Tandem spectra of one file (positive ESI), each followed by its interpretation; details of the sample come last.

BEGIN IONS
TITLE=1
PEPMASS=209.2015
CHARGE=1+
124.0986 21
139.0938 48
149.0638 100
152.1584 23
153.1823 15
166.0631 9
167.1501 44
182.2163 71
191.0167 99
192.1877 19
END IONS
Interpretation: Ion formula probably C13H25N2+. This scan alone may not settle the call. Much of the strong signal is not assigned to this ion. It comes off at 27.7 min.

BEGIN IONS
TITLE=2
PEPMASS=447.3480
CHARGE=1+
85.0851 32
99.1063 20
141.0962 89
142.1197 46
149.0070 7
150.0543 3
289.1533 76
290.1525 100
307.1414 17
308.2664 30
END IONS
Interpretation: Ion formula probably C28H47O4+. Much of the strong signal is not assigned to this ion. It comes off at 28.5 min.

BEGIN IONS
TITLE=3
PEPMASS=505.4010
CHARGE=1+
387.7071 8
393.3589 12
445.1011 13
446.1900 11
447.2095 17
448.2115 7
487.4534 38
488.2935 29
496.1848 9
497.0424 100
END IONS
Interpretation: Ion formula probably C30H53N2O4+. This scan alone may not settle the call. Much of the strong signal is not assigned to this ion. It comes off at 27.9 min.

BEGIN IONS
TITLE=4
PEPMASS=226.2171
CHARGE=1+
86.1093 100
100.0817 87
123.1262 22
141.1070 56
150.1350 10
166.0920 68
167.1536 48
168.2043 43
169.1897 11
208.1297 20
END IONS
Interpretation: Ion formula probably C14H28NO+. Much of the strong signal is not assigned to this ion. It comes off at 27.4 min.

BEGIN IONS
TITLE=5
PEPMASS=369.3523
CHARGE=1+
109.1016 6 C8H13+
135.1175 11 C10H15+
147.1176 15 C11H15+
149.1332 6 C11H17+
161.1333 15 C12H17+
175.1489 7 C13H19+
215.1805 6 C16H23+
243.2119 6 C18H27+
259.2433 6 C19H31+
369.3532 100 precursor
END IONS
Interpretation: Tentatively Cholesterol, CC(C)CCCC(C)C1CCC2C3CC=C4CC(O)CCC4(C)C3CCC12C (C27H46O, [M+H-H2O]+). Likely class: Steroids and steroid derivatives. Estimated probability 0.61. It comes off at 27.5 min.
Structure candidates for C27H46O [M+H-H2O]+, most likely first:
Cholesterol, CC(C)CCCC(C)C1CCC2C3CC=C4CC(O)CCC4(C)C3CCC12C, p=61%
something else, p=39%

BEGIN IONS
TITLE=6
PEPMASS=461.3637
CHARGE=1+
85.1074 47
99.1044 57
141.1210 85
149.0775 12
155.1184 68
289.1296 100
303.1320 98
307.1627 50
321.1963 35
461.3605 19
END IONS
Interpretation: Ion formula probably C29H49O4+. Another ion of the same compound would help confirm this. Much of the strong signal is not assigned to this ion. It comes off at 27.3 min.

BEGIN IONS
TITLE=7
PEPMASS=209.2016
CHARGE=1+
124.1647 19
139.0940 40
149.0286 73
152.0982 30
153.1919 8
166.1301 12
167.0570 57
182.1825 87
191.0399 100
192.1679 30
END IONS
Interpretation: The ion is C13H25N2+. This scan alone may not settle the call. Much of the strong signal is not assigned to this ion. It comes off at 28.5 min.

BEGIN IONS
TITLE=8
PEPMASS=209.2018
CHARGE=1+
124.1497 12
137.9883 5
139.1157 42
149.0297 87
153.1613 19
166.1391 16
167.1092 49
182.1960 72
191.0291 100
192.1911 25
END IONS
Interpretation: The ion is C13H25N2+. This scan alone may not settle the call. Much of the strong signal is not assigned to this ion. It comes off at 28.2 min.

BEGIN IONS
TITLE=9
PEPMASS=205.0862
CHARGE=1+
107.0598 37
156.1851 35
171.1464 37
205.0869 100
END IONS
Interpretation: Ion formula probably C12H13O3+. This scan alone may not settle the call. It comes off at 27.6 min.

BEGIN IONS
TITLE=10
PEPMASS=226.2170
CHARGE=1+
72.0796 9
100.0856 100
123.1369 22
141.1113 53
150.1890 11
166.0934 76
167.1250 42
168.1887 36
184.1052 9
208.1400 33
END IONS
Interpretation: Ion formula probably C14H28NO+. This scan alone may not settle the call. Much of the strong signal is not assigned to this ion. It comes off at 27.9 min.

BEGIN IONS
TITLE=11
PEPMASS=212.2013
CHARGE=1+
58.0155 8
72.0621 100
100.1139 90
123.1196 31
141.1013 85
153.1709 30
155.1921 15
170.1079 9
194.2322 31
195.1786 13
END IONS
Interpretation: Ion formula probably C13H26NO+. Much of the strong signal is not assigned to this ion. It comes off at 27.8 min.

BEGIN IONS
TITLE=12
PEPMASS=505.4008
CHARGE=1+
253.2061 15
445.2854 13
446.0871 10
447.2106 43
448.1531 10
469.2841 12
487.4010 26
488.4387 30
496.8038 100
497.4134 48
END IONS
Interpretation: Ion formula probably C30H53N2O4+. This scan alone may not settle the call. It comes off at 28.6 min.

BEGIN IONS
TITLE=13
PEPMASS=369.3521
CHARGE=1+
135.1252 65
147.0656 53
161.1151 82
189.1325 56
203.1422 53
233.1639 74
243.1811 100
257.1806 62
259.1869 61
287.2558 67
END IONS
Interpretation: The ion is C27H45+. This scan alone may not settle the call. Much of the strong signal is not assigned to this ion. It comes off at 28.4 min.

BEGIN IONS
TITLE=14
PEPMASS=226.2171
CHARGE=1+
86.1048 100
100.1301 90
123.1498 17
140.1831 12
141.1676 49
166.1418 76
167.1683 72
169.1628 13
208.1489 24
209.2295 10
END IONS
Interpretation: Ion formula probably C14H28NO+. This scan alone may not settle the call. Much of the strong signal is not assigned to this ion. It comes off at 28.5 min.

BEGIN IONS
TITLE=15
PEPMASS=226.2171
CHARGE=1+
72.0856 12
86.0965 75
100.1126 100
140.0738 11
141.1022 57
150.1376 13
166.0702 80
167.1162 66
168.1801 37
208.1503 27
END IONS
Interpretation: C14H28NO+; most likely C14H27NO as [M+H]+. No structure assigned. Much of the strong signal is not assigned to this ion. It comes off at 28.2 min.

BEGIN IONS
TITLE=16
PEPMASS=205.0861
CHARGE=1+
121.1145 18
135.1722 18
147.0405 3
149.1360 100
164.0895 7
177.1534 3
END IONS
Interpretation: The ion is C12H13O3+. This scan alone may not settle the call. Much of the strong signal is not assigned to this ion. It comes off at 28.4 min.

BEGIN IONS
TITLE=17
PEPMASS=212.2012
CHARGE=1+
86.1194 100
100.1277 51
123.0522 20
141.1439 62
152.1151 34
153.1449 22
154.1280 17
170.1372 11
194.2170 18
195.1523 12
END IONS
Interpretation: Ion formula probably C13H26NO+. Much of the strong signal is not assigned to this ion. It comes off at 27.0 min.

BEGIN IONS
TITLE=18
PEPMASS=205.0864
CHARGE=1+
91.0543 13 C7H7+
93.0699 96 C7H9+
95.0857 24
107.0857 92 C8H11+ loss of C4H2O3
109.1020 18
121.1016 66 C9H13+ loss of C3O3
123.1164 13
135.1174 57
149.1329 100
205.0867 55 precursor
END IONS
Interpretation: The ion is C12H13O3+. Estimated probability 0.97. It comes off at 28.3 min.

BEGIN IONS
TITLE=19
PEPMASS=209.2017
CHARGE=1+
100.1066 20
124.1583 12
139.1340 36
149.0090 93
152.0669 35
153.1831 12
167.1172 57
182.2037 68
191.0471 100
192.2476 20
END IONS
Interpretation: The ion is C13H25N2+. This scan alone may not settle the call. Much of the strong signal is not assigned to this ion. It comes off at 27.5 min.

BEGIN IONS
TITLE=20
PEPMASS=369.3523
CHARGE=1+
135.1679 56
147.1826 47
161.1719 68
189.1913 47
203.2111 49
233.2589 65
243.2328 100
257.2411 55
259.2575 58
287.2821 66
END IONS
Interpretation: The ion is C27H45+. This scan alone may not settle the call. Much of the strong signal is not assigned to this ion. It comes off at 27.5 min.

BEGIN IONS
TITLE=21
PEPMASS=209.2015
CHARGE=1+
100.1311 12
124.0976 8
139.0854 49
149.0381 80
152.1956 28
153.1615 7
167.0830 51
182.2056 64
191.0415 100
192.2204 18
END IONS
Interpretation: The ion is C13H25N2+. This scan alone may not settle the call. Much of the strong signal is not assigned to this ion. It comes off at 27.1 min.

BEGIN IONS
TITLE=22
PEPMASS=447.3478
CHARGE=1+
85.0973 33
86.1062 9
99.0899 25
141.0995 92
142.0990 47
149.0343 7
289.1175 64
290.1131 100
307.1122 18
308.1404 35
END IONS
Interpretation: Ion formula probably C28H47O4+. This scan alone may not settle the call. Much of the strong signal is not assigned to this ion. It comes off at 27.4 min.

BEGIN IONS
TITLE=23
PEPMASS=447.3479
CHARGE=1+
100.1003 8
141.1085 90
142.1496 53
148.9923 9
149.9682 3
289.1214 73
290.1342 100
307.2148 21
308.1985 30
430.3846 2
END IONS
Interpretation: Ion formula probably C28H47O4+. This scan alone may not settle the call. Much of the strong signal is not assigned to this ion. It comes off at 27.9 min.

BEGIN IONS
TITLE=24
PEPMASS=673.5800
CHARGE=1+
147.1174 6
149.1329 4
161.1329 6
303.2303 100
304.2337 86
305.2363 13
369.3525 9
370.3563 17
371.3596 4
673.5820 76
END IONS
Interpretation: By mass alone: 161.1329 C12H17+, 147.1174 C11H15+. No formula scored well. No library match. It comes off at 28.4 min.

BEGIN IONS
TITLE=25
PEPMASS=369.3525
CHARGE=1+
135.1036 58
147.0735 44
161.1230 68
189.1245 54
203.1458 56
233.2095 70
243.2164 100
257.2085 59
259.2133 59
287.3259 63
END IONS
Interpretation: Ion formula probably C27H45+. This scan alone may not settle the call. Much of the strong signal is not assigned to this ion. It comes off at 28.1 min.

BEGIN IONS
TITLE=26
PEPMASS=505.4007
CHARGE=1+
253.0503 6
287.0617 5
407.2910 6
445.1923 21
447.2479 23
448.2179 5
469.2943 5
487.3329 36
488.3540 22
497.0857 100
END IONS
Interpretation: The ion is C30H53N2O4+. This scan alone may not settle the call. Much of the strong signal is not assigned to this ion. It comes off at 28.1 min.

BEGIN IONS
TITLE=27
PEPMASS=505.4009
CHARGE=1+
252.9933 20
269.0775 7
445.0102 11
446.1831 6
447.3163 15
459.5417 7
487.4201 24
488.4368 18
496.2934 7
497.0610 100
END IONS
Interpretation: Ion formula probably C30H53N2O4+. This scan alone may not settle the call. Much of the strong signal is not assigned to this ion. It comes off at 27.4 min.

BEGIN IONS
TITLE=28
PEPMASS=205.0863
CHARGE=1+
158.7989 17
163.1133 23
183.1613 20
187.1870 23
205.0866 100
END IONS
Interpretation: Ion formula probably C12H13O3+. It comes off at 27.3 min.

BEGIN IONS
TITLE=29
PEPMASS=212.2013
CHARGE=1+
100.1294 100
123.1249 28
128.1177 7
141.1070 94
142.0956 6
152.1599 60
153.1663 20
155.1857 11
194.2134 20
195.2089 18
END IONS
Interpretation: Ion formula probably C13H26NO+. Much of the strong signal is not assigned to this ion. It comes off at 27.3 min.

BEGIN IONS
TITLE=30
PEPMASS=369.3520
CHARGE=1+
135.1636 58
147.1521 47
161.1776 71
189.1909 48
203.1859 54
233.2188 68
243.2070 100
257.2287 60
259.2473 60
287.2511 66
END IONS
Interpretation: Ion formula probably C27H45+. This scan alone may not settle the call. Much of the strong signal is not assigned to this ion. It comes off at 27.7 min.

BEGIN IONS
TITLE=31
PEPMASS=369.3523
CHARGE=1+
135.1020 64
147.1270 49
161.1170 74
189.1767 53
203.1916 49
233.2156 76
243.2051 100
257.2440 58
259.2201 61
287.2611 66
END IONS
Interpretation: The ion is C27H45+. This scan alone may not settle the call. Much of the strong signal is not assigned to this ion. It comes off at 27.8 min.

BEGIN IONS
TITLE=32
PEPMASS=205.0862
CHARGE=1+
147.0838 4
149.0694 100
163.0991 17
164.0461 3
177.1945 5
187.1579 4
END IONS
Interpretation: The ion is C12H13O3+. This scan alone may not settle the call. Much of the strong signal is not assigned to this ion. It comes off at 28.1 min.

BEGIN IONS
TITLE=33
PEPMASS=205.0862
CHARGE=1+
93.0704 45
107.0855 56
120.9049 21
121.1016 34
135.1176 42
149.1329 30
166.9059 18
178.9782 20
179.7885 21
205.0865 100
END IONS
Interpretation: The ion is C12H13O3+. It comes off at 28.1 min.

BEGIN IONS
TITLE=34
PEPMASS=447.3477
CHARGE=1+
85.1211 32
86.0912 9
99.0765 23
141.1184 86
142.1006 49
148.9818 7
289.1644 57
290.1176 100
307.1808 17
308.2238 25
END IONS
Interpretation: Ion formula probably C28H47O4+. This scan alone may not settle the call. Much of the strong signal is not assigned to this ion. It comes off at 28.1 min.

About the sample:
Species: Homo sapiens
Acquired on: LTQ Velos ETD
Clinical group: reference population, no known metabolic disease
Method: LC-MS/MS lipidomics, positive mode
Material: cerebrospinal fluid
Data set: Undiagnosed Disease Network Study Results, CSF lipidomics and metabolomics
Tags: metabolomics, lipidomics, rare disease, cerebrospinal fluid, undiagnosed diseases
